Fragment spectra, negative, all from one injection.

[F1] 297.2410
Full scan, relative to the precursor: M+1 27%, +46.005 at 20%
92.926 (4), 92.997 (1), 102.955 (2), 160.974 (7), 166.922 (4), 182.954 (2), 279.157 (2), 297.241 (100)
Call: Tentative composition C18H33O3-. RT = 348 s Collision energy 25.

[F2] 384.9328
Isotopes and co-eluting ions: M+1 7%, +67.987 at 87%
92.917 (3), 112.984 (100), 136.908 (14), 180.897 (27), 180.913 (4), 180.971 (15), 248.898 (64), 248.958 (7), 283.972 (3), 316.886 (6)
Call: Likely inorganic or metal-containing ion. RT = 347 s Collision energy 25.

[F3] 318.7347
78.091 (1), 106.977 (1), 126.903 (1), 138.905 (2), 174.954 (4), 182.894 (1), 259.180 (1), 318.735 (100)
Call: Likely inorganic or metal-containing ion. This scan alone may not settle the call. RT = 347 s Collision energy 25.

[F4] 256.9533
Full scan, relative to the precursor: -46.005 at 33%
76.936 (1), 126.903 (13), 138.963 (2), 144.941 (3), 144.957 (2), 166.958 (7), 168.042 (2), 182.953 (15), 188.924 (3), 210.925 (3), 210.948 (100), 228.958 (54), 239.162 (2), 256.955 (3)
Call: Likely inorganic or metal-containing ion. RT = 346 s Collision energy 25.

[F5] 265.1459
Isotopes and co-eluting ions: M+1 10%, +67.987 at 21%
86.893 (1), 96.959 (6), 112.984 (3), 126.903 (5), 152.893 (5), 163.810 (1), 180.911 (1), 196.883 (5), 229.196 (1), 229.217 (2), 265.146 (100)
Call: Likely inorganic or metal-containing ion. RT = 347 s Collision energy 25.

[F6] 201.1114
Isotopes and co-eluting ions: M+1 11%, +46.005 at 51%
75.007 (2), 83.048 (3), 89.022 (4), 90.120 (3), 97.028 (2), 102.041 (2), 112.938 (9), 132.978 (3), 139.075 (9, C8H11O2- loss of C2H6O2), 139.111 (30, C9H15O- loss of CH2O3), 143.034 (2, C6H7O4- loss of C4H10), 157.086 (11, C8H13O3- loss of C2H4O), 157.122 (2, C9H17O2- loss of CO2), 158.891 (3), 183.064 (6), 183.101 (13, C10H15O3- loss of H2O), 201.111 (100, C10H17O4- precursor)
Call: Tentative composition C10H17O4-. RT = 347 s Collision energy 25.

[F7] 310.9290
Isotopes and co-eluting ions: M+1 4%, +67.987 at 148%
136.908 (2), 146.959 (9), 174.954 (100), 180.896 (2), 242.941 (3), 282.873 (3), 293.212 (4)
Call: Likely inorganic or metal-containing ion. RT = 346 s Collision energy 25.

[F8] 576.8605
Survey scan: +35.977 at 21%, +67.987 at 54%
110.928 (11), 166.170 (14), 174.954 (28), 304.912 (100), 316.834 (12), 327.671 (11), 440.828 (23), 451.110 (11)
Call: Likely inorganic or metal-containing ion. RT = 345 s Collision energy 25.

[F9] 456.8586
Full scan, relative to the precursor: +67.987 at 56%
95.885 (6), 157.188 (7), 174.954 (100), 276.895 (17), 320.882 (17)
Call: Likely inorganic or metal-containing ion. RT = 349 s Collision energy 25.

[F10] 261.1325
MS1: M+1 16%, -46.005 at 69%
90.932 (6), 94.030 (4), 110.931 (3), 117.943 (3), 118.939 (3), 125.095 (41), 126.904 (16), 130.126 (3), 139.938 (4), 187.095 (100, C9H15O4- loss of C3H6O2), 214.924 (10), 216.941 (4), 261.133 (48, C12H21O6- precursor)
Call: Tentative composition C12H21O6-. This scan alone may not settle the call. RT = 346 s Collision energy 25.

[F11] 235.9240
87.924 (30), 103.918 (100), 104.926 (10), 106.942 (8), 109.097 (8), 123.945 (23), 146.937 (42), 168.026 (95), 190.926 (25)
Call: Likely inorganic or metal-containing ion. RT = 348 s Collision energy 25.

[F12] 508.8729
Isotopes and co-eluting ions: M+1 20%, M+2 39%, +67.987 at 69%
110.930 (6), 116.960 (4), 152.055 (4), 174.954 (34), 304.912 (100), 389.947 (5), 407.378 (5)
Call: Likely inorganic or metal-containing ion. This scan alone may not settle the call. RT = 350 s Collision energy 25.

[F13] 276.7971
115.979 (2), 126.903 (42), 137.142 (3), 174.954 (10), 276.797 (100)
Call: Likely inorganic or metal-containing ion. RT = 348 s Collision energy 25.

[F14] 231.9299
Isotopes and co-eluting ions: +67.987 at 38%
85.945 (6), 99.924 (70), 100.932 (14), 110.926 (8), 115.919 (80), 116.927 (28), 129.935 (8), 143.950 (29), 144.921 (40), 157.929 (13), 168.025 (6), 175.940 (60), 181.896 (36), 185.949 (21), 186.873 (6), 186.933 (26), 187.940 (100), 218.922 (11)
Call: Likely inorganic or metal-containing ion. RT = 345 s Collision energy 25.

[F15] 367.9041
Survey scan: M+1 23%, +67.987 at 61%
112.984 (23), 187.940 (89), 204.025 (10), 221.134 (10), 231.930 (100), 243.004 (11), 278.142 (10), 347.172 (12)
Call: Likely inorganic or metal-containing ion. RT = 349 s Collision energy 25.

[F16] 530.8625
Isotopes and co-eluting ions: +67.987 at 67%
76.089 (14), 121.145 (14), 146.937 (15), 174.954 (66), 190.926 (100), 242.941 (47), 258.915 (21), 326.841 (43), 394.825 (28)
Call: Likely inorganic or metal-containing ion. RT = 349 s Collision energy 25.

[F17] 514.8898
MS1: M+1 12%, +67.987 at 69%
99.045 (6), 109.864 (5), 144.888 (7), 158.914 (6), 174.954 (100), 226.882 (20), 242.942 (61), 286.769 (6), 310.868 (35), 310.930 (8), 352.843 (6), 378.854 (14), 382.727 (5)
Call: Likely inorganic or metal-containing ion. RT = 345 s Collision energy 25.

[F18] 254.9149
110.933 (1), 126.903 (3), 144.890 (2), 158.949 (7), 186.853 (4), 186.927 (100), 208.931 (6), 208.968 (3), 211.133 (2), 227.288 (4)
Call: Likely inorganic or metal-containing ion. The spectrum may be mixed. RT = 349 s Collision energy 25.

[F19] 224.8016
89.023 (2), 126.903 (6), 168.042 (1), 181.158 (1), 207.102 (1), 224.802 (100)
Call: Likely inorganic or metal-containing ion. This scan alone may not settle the call. RT = 349 s Collision energy 25.

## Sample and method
Organism: Mus musculus
Mass spectrometer: Thermo Q Exactive Plus Orbitrap
Study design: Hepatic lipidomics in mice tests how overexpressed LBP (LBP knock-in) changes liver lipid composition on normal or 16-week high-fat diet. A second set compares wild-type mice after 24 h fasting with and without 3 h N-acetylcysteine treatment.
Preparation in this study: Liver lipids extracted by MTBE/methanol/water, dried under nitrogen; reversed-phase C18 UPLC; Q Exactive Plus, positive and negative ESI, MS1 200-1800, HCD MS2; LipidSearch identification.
Sample: treatment: normal diet; time: 16 weeks; material: liver; genotype: LBP overexpression knock-in (LBP KI/KI); method: negative mode, reversed phase C18
Project: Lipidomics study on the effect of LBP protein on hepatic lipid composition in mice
